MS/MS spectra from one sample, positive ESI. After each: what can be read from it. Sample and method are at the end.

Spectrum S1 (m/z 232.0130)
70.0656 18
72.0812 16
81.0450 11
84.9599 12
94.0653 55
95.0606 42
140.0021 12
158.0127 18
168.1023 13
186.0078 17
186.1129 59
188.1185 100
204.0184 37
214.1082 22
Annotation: Mass differences fit CO to 204.0184, CH2O2 to 186.0078, C2H2O3 to 158.0127. By mass alone: 95.0606 C5H7N2+, 81.0450 C4H5N2+. RT = 0.4 min

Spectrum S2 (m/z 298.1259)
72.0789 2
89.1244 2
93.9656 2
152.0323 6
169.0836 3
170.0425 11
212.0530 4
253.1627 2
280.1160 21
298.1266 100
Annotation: Peaks explained: 280.1160 C12H19NNaO5+, 212.0530 C7H11NNaO5+, 170.0425 C5H9NNaO4+, 152.0323 C5H7NNaO3+. Ion C12H21NNaO6+, likely [M+Na]+ of C12H21NO6; structure open. Likely class: Carboxylic acids and derivatives. Estimated probability 0.79. RT = 2.0 min.
Structure candidates for C12H21NO6 [M+Na]+, most likely first: 2-(3-hydroxyheptanoylamino)pentanedioic acid, CCCCC(O)CC(=O)NC(CCC(=O)O)C(=O)O (in silico) (0.05); CCCC(O)CCC(=O)NC(CCC(=O)O)C(=O)O (in silico) (0.04); O=C(O)CCC(NC(=O)CCCCCCO)C(=O)O (in silico) (0.03); none of these (0.88)

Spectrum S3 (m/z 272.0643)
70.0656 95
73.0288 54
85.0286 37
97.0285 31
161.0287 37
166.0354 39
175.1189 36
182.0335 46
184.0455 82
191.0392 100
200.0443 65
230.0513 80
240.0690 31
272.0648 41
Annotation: By mass alone: 97.0285 C5H5O2+, 85.0286 C4H5O2+, 73.0288 C3H5O2+, 70.0656 C4H8N+. Commonly read as 70.0656 (proline immonium), though other structures fit. RT = 0.4 min

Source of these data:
Sample origin: Homo sapiens
Acquired on: Q Exactive
Preparation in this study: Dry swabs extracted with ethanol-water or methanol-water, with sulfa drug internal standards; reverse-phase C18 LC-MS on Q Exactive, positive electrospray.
This injection: material: skin swab; clinical group: Staphylococcus aureus device infection; extract: ethanol-water (1:1); time: day 4; method: C18 reverse phase, positive ESI, Q Exactive; treatment: bacteriophage therapy with antibiotics
Title: Bacteriophage
